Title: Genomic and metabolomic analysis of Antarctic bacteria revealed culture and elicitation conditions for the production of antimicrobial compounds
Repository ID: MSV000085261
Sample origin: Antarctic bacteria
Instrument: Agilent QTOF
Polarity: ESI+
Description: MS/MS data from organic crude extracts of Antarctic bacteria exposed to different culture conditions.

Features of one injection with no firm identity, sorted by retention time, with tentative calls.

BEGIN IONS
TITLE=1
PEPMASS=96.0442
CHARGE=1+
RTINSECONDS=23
50.0143 100
51.0219 24 C4H3+ (CH3NO lost)
52.0172 85 C3H2N+ (C2H4O lost)
53.9387 59
53.9627 5
55.9342 82
69.9380 3
END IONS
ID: Tentatively 2-Pyridone, O=c1cccc[nH]1 (C5H5NO, [M+H]+). Estimated probability 0.51.
Ranked candidates for C5H5NO [M+H]+: 2-Pyridone, O=c1cccc[nH]1, p=0.51 | other, p=0.49

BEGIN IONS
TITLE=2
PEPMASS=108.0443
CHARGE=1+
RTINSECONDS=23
50.0150 100
51.0223 32 C4H3+ (C2H3NO lost)
52.0164 22 C3H2N+ (C3H4O lost)
53.0018 5 C3HO+ (C3H5N lost)
53.0376 15 C4H5+ (C2HNO lost)
53.9996 44
55.9348 67
56.9338 11
62.0140 30
65.0246 15
80.0503 20 C5H6N+ (CO lost)
END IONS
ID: Likely formula C6H5NO ([M+H]+, ion C6H6NO+). Estimated probability 0.90.

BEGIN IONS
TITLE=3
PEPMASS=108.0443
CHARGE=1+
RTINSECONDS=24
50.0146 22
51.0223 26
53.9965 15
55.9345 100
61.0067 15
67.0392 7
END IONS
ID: Likely formula C6H5NO ([M+H]+, ion C6H6NO+). Much of the strong signal is not assigned to this ion.
